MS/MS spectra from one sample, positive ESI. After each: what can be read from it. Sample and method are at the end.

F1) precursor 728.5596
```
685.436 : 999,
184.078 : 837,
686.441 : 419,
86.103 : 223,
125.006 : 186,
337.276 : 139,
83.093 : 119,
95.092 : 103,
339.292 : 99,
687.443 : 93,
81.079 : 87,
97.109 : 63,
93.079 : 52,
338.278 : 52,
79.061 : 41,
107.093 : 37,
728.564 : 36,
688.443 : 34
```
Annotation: Ion formula C41H79NO7P+; adduct and structure open. Much of the strong signal is not assigned to this ion. Elutes at 426 s.

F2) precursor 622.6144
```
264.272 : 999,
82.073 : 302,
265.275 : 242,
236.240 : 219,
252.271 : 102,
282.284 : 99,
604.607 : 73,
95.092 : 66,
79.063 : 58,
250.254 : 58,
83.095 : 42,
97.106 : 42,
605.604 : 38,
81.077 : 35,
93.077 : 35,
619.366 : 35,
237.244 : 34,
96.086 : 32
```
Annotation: A weak lead: Cer 40:1;O2, C40H79NO3, [M+H]+. A better scan would help confirm this. (p = 0.69). Elutes at 430 s.
Peak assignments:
236.240 C16H30N+
250.254 C17H32N+
252.271 C17H34N+
264.272 C18H34N+
604.607 C40H78NO2+ loss of H2O

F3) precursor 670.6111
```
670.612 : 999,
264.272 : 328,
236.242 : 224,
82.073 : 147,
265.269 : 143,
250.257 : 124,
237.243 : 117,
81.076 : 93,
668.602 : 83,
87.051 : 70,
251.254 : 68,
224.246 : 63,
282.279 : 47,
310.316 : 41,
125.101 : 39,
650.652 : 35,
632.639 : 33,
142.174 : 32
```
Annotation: A weak lead: Cer 44:5;O2, C44H79NO3, [M+H]+. Elutes at 433 s.

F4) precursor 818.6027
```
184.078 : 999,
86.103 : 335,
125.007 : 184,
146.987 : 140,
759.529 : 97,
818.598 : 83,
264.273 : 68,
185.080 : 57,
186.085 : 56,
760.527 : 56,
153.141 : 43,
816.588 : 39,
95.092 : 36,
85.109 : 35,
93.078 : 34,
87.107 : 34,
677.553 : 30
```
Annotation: A weak lead: PC O-40:7, C48H84NO7P, [M+H]+. (p = 0.63). Elutes at 434 s.
Peak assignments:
184.078 C12H10NO+
760.527 C44H75NO7P+ loss of C4H10

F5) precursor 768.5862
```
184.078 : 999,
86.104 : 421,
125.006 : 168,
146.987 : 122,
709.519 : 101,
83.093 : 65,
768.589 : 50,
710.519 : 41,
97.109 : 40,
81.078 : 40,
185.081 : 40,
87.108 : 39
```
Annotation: Probably PC O-36:4, C44H82NO7P, as [M+H]+. (p = 0.76). Elutes at 437 s.
Peak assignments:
184.078 C12H10NO+
709.519 C41H74O7P+ loss of C3H9N
710.519 C40H73NO7P+ loss of C4H10
768.589 C44H83NO7P+ precursor

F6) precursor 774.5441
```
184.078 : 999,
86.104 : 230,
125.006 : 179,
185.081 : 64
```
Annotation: Ion formula probably C43H78NNaO7P+. This ion alone may not settle the call. (p = 0.81). Elutes at 439 s.
Peak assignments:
184.078 C12H10NO+

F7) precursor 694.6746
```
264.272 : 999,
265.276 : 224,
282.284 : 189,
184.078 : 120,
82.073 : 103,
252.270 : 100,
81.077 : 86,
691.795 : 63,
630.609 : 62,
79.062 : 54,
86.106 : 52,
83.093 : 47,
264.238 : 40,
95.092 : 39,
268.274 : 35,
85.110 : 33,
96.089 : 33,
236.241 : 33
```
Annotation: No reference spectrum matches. Tentative formulas, best first: C44H88NO4+ (score 0.21, explains 40%). Elutes at 439 s.

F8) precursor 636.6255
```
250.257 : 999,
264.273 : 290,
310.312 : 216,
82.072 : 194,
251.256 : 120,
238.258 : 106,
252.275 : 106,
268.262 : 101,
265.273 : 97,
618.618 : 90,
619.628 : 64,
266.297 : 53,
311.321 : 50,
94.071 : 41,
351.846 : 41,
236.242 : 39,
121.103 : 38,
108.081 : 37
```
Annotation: Ion formula C41H82NO3+; adduct and structure open. A better scan would help confirm this. Much of the strong signal is not assigned to this ion. Elutes at 441 s.

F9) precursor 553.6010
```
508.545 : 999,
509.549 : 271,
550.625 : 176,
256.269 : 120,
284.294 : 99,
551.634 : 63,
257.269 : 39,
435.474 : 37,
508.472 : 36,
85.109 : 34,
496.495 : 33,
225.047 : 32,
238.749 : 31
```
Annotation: Ion formula probably C36H77N2O+. A better scan would help confirm this. (p = 0.67). Elutes at 441 s.
Chance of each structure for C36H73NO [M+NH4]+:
N-octadecyloctadecanamide, CCCCCCCCCCCCCCCCCCNC(=O)CCCCCCCCCCCCCCCCC, p=0.07
CCCCCCCCCCCCCCCCCCCCNC(=O)CCCCCCCCCCCCCCC (in silico), p=0.06
something else, p=0.87
Peak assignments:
284.294 C18H38NO+
508.545 C34H70NO+ loss of C2H7N

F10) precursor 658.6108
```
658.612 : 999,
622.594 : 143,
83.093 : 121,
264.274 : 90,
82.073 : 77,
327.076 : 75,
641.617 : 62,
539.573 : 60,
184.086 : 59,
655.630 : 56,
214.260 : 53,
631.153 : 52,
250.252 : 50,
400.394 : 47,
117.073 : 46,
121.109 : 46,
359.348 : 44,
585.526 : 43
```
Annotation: Ion formula probably C43H80NO3+. A better scan would help confirm this. Elutes at 444 s.

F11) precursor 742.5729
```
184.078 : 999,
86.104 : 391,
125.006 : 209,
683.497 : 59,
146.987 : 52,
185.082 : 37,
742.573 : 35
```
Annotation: Ion C42H81NO7P+, likely [M+H]+ of C42H80NO7P; structure open. (p = 0.81). Elutes at 449 s.
Peak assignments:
184.078 C12H10NO+
742.573 C42H81NO7P+ precursor

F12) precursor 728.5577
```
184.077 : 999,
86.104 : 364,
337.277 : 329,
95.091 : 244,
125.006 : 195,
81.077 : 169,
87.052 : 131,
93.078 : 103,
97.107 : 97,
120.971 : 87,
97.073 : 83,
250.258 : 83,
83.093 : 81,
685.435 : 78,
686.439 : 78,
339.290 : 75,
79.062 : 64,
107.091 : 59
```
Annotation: Ion formula probably C41H79NO7P+. Elutes at 452 s.
Peak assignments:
184.077 C12H10NO+
337.277 C21H37O3+
339.290 C21H39O3+

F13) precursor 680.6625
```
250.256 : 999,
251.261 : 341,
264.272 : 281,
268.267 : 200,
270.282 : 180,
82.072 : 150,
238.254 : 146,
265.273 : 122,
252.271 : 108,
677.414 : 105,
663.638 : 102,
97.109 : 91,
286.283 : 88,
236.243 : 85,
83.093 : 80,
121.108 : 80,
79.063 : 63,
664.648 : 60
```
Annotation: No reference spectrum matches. Tentative formulas, best first: C42H86N3O3+ (score 0.49, explains 51%). Neutral losses: NH3 to 663.638. Elutes at 453 s.

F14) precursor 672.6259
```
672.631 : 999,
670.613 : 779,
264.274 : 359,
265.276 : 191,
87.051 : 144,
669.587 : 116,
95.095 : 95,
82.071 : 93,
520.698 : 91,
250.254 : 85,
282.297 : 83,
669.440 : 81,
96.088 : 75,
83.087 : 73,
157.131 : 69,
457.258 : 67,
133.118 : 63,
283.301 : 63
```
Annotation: Ion formula C42H83NNaO3+; adduct and structure open. This ion alone may not settle the call. Elutes at 457 s.

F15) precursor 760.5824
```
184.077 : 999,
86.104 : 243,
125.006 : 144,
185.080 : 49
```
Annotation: Ion C42H83NO8P+, likely [M+H]+ of C42H82NO8P; structure open. Likely class: Glycerophospholipids. A better scan would help confirm this. (p = 0.84). Elutes at 462 s.
Peak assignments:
184.077 C12H10NO+

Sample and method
Organism: Mus musculus
Instrument: impact
Time: 8 weeks post-infection
Treatment: Leishmania major infection
Extract: organic (dichloromethane:methanol 3:1)
Material: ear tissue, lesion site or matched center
Title: Leishmania major ear infection Apr 2017
